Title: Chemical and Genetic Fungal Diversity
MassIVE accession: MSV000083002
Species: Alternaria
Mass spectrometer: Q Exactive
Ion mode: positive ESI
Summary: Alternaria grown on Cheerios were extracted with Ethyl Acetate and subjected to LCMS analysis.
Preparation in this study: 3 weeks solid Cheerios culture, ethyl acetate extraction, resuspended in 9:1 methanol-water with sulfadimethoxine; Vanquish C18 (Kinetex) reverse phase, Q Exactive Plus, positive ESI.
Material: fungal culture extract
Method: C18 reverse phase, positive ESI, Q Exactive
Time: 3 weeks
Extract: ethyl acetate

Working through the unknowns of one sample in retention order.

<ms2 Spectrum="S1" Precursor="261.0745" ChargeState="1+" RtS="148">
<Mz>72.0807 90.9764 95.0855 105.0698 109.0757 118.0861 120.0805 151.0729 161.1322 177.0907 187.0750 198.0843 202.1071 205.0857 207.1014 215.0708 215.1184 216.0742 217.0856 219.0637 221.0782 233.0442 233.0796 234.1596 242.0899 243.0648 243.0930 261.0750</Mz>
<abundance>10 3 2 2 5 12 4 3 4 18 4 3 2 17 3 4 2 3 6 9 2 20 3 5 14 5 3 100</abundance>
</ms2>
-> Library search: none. No confident formula. Losses from the precursor: H2O to 243.0648, C2H4 to 233.0442, C2H2O to 219.0637, CO2 to 217.0856. Fragments with one fitting formula: 118.0861 C5H12NO2+, 109.0757 C6H9N2+, 105.0698 C8H9+, 95.0855 C7H11+, 72.0807 C4H10N+.

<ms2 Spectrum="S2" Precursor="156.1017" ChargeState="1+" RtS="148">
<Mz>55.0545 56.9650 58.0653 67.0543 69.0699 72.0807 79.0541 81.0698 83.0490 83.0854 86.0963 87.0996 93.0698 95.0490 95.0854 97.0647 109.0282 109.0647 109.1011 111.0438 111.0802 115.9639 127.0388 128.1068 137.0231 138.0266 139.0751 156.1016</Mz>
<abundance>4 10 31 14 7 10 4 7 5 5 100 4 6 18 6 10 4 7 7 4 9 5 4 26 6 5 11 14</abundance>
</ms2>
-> Tentatively Bemegride, CCC1(C)CC(=O)NC(=O)C1 or a related isomer (C8H13NO2, [M+H]+).
Annotated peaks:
156.1016 = precursor
139.0751 = C8H11O2+ loss of NH3
128.1068 = C7H14NO+ loss of CO
111.0802 = C7H11O+ loss of CH3NO
109.0647 = C7H9O+ loss of CH5NO
97.0647 = C6H9O+ loss of C2H5NO
95.0854 = C7H11+ loss of CH3NO2
95.0490 = C6H7O+ loss of C2H7NO
93.0698 = C7H9+ loss of CH5NO2
86.0963 = C5H12N+ loss of C3H2O2
83.0854 = C6H11+ loss of C2H3NO2
83.0490 = C5H7O+ loss of C3H7NO
81.0698 = C6H9+ loss of C2H5NO2
72.0807 = C4H10N+ loss of C4H4O2
69.0699 = C5H9+ loss of C3H5NO2
67.0543 = C5H7+ loss of C3H7NO2
58.0653 = C3H8N+ loss of C5H6O2
Candidates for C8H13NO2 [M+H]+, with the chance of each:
Bemegride, CCC1(C)CC(=O)NC(=O)C1: 34%
3,3-diethylpyrrolidine-2,5-dione, CCC1(CC)CC(=O)NC1=O: 5%
something else: 61%

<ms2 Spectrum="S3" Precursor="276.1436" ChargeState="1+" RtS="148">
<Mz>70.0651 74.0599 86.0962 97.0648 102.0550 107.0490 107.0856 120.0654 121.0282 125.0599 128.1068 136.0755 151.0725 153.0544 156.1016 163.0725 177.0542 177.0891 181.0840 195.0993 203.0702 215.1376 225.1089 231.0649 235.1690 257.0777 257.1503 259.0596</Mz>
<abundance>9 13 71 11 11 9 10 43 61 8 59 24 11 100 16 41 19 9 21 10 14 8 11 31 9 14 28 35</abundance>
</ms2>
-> Composition C12H22NO6+; not identified further. A better scan would help confirm this.
Annotated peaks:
177.0542 = C10H9O3+ loss of C2H13NO3
156.1016 = C8H14NO2+
125.0599 = C7H9O2+
121.0282 = C7H5O2+
107.0856 = C8H11+
107.0490 = C7H7O+
97.0648 = C6H9O+

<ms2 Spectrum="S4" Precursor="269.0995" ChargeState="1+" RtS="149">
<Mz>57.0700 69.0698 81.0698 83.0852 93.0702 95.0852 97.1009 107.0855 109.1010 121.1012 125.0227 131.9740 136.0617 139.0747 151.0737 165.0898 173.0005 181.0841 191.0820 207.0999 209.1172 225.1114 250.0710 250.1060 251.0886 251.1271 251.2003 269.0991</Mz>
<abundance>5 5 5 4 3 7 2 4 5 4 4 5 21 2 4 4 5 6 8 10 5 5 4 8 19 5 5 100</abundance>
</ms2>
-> Tentative composition C11H18NaO6+. This ion alone may not settle the call.

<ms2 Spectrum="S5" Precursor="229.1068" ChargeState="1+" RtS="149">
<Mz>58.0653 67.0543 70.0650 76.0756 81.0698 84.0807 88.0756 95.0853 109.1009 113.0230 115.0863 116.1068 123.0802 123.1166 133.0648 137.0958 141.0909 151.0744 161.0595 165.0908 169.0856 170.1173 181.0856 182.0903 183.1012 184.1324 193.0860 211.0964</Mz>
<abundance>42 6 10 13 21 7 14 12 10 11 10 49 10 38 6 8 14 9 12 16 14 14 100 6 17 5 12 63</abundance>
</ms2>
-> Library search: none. No confident formula. Losses from the precursor: H2O to 211.0964, CH2O2 to 183.1012, C2H4O2 to 169.0856, CH2O2 + H2O to 165.0908. Fragments with one fitting formula: 165.0908 C10H13O2+, 141.0909 C8H13O2+, 137.0958 C9H13O+, 123.1166 C9H15+, 123.0802 C8H11O+, 113.0230 C5H5O3+, 109.1009 C8H13+, 95.0853 C7H11+, 88.0756 C4H10NO+, 84.0807 C5H10N+, 81.0698 C6H9+, 76.0756 C3H10NO+, 70.0650 C4H8N+, 67.0543 C5H7+, 58.0653 C3H8N+.

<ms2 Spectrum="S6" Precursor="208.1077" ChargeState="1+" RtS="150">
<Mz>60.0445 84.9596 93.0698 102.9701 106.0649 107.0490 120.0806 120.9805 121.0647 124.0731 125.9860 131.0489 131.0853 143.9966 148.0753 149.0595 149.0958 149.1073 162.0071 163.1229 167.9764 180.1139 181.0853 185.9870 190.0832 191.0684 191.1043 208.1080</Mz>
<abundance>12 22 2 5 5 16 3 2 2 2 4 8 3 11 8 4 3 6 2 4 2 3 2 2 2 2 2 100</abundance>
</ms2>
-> Tentative composition C10H14N3O2+. The call may need more than this one scan.

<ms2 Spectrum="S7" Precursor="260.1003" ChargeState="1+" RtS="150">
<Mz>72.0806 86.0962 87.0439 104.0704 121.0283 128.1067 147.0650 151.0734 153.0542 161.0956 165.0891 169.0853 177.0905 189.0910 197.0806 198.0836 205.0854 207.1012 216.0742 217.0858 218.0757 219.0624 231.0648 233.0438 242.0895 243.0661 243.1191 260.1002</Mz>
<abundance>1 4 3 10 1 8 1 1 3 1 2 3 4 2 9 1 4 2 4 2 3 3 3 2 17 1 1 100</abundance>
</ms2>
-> Tentative composition C11H15N3NaO3+. This ion alone may not settle the call.
Annotated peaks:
260.1002 = precursor
242.0895 = C11H13N3NaO2+ loss of H2O
216.0742 = C9H11N3NaO2+ loss of C2H4O
169.0853 = C9H13O3+ loss of C2H2N3Na
153.0542 = C8H9O3+
151.0734 = C7H12NaO2+
128.1067 = C7H14NO+
121.0283 = C7H5O2+
104.0704 = C4H10NO2+
87.0439 = C4H7O2+
86.0962 = C5H12N+
72.0806 = C4H10N+

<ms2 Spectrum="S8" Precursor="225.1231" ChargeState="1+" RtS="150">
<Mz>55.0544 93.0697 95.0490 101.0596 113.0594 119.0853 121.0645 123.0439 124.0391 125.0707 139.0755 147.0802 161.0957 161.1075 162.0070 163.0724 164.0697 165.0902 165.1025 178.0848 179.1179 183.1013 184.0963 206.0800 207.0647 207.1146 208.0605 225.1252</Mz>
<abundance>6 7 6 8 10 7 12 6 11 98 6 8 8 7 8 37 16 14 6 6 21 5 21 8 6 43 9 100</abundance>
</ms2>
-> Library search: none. No confident formula. Losses from the precursor: CH2O2 to 179.1179. Fragments with one fitting formula: 165.1025 C9H13N2O+, 161.1075 C10H13N2+, 139.0755 C8H11O2+, 125.0707 C6H9N2O+, 124.0391 C6H6NO2+, 123.0439 C7H7O2+, 121.0645 C8H9O+, 119.0853 C9H11+, 113.0594 C6H9O2+, 101.0596 C5H9O2+, 95.0490 C6H7O+, 93.0697 C7H9+, 55.0544 C4H7+.

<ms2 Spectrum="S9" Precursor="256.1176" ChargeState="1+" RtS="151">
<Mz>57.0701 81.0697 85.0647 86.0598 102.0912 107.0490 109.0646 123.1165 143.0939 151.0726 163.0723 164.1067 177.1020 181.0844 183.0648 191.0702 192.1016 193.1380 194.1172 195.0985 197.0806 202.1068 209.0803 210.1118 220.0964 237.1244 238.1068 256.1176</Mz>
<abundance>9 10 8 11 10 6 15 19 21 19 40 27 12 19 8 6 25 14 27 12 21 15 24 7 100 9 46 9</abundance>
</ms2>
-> Ion C12H18NO5+, likely [M+H]+ of C12H17NO5; structure open.
Annotated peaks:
256.1176 = precursor
238.1068 = C12H16NO4+ loss of H2O
220.0964 = C12H14NO3+ loss of 2 H2O
210.1118 = C11H16NO3+ loss of CH2O2
209.0803 = C11H13O4+ loss of CH5NO
202.1068 = C9H16NO4+ loss of C3H2O
197.0806 = C10H13O4+ loss of C2H5NO
194.1172 = C11H16NO2+ loss of CH2O3
192.1016 = C11H14NO2+ loss of CH2O2 + H2O
191.0702 = C11H11O3+ loss of CH7NO2
183.0648 = C9H11O4+ loss of C3H7NO
164.1067 = C10H14NO+ loss of C2H4O4
123.1165 = C9H15+
109.0646 = C7H9O+
107.0490 = C7H7O+
102.0912 = C5H12NO+
86.0598 = C4H8NO+
85.0647 = C5H9O+
81.0697 = C6H9+
57.0701 = C4H9+

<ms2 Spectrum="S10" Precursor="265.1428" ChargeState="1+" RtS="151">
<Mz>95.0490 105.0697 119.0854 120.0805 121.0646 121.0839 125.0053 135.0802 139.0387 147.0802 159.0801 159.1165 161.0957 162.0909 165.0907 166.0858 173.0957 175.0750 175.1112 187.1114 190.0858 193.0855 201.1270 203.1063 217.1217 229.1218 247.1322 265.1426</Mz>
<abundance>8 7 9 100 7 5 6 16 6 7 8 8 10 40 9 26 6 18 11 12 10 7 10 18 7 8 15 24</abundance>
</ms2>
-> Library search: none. No confident formula. Losses from the precursor: H2O to 247.1322. Fragments with one fitting formula: 159.1165 C12H15+, 139.0387 C7H7O3+, 135.0802 C9H11O+, 121.0646 C8H9O+, 120.0805 C8H10N+, 119.0854 C9H11+, 105.0697 C8H9+, 95.0490 C6H7O+.

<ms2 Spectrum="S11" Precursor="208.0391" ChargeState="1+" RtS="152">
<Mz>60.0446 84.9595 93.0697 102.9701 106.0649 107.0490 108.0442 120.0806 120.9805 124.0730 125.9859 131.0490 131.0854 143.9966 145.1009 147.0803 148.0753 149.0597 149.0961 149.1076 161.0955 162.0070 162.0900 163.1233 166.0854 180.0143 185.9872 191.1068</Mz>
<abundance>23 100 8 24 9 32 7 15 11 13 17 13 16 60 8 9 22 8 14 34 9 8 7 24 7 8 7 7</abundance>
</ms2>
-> Probably not a sample metabolite as such: calcium adduct ion, CaC7H10N3O2+. A better scan would help confirm this.

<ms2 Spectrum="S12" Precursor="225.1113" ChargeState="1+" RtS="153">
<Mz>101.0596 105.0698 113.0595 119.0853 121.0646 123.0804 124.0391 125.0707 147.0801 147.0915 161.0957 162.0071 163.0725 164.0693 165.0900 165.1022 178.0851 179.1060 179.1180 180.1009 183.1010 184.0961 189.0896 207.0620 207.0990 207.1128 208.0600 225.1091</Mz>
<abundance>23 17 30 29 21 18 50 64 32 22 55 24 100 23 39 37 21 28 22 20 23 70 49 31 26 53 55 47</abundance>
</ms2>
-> Composition C12H17O4+; not identified further. A better scan would help confirm this.

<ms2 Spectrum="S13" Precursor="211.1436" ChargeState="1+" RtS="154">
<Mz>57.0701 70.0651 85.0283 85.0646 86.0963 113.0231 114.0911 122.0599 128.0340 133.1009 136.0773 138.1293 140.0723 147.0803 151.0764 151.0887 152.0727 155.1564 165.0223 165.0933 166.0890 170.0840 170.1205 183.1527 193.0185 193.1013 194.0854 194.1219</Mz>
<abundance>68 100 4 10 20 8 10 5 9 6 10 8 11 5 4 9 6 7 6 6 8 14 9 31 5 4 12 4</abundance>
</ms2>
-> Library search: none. No confident formula. Fragments with one fitting formula: 133.1009 C10H13+, 114.0911 C6H12NO+, 86.0963 C5H12N+, 85.0646 C5H9O+, 70.0651 C4H8N+, 57.0701 C4H9+.

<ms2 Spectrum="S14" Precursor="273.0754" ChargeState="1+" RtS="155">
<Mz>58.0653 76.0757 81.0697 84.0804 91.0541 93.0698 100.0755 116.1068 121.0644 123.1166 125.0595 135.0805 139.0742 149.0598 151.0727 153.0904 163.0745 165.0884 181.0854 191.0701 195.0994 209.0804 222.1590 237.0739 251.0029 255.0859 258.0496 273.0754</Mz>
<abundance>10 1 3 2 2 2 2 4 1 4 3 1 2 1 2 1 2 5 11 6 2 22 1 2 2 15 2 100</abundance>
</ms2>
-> Ion C15H13O5+, likely [M+H]+ of C15H12O5; structure open.

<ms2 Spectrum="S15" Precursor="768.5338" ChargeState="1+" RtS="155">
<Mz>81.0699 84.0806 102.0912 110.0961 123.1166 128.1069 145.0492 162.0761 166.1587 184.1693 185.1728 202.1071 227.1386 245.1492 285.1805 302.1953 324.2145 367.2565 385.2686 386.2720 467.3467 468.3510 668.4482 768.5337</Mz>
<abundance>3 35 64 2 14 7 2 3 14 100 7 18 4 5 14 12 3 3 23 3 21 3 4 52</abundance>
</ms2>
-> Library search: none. No confident formula. Fragments with one fitting formula: 166.1587 C11H20N+, 128.1069 C7H14NO+, 123.1166 C9H15+, 102.0912 C5H12NO+, 84.0806 C5H10N+.

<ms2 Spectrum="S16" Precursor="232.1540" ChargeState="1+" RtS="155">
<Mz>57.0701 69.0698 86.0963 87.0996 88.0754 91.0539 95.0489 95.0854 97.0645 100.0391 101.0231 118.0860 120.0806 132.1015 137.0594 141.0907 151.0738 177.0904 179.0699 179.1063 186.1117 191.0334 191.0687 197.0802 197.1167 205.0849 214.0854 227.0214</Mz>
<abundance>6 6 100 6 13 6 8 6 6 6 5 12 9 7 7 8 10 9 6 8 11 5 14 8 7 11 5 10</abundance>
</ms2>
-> Tentative composition C11H22NO4+.
Annotated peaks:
197.1167 = C11H17O3+ loss of H2O + NH3
186.1117 = C9H16NO3+ loss of C2H6O
179.1063 = C11H15O2+ loss of 2 H2O + NH3
141.0907 = C8H13O2+ loss of C3H9NO2
137.0594 = C8H9O2+ loss of C3H13NO2
132.1015 = C6H14NO2+
120.0806 = C8H10N+
118.0860 = C5H12NO2+
101.0231 = C4H5O3+
100.0391 = C4H6NO2+
97.0645 = C6H9O+
95.0854 = C7H11+
95.0489 = C6H7O+
91.0539 = C7H7+
88.0754 = C4H10NO+
86.0963 = C5H12N+
69.0698 = C5H9+
57.0701 = C4H9+

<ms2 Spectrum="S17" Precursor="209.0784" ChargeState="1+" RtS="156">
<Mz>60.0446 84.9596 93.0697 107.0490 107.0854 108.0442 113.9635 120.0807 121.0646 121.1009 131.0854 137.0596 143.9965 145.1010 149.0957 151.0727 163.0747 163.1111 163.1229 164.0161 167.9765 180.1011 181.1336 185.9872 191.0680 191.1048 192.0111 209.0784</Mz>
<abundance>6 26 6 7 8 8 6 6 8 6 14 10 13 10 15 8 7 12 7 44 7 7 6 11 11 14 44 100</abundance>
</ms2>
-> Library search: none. No confident formula. Losses from the precursor: H2O to 191.0680. Fragments with one fitting formula: 149.0957 C10H13O+, 137.0596 C8H9O2+, 107.0854 C8H11+, 93.0697 C7H9+, 60.0446 C2H6NO+.

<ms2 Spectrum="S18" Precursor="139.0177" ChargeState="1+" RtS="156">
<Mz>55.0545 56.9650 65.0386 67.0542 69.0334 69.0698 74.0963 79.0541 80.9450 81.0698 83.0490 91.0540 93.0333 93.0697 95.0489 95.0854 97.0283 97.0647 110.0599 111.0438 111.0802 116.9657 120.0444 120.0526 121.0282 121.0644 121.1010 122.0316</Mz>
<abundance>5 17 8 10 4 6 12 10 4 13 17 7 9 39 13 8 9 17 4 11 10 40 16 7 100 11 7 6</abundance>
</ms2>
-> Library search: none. No confident formula. Fragments with one fitting formula: 65.0386 C5H5+, 55.0545 C4H7+.

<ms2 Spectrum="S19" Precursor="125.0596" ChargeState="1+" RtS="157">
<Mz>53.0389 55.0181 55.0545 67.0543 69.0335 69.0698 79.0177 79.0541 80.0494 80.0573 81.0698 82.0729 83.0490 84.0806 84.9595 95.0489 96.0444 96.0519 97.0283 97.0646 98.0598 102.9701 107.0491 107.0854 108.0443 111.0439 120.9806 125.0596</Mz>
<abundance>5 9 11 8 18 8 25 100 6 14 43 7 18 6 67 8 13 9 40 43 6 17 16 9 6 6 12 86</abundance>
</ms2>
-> Ion C7H9O2+, likely [M+H]+ of C7H8O2; structure open.
Annotated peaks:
125.0596 = precursor
111.0439 = C6H7O2+ loss of CH2
107.0491 = C7H7O+ loss of H2O
97.0646 = C6H9O+ loss of CO
97.0283 = C5H5O2+ loss of C2H4
95.0489 = C6H7O+ loss of CH2O
83.0490 = C5H7O+ loss of C2H2O
81.0698 = C6H9+ loss of CO2
79.0541 = C6H7+ loss of CH2O2
79.0177 = C5H3O+ loss of C2H6O
69.0698 = C5H9+ loss of C2O2
69.0335 = C4H5O+ loss of C3H4O
67.0543 = C5H7+ loss of C2H2O2
55.0545 = C4H7+ loss of C3H2O2
55.0181 = C3H3O+ loss of C4H6O
53.0389 = C4H5+ loss of C3H4O2
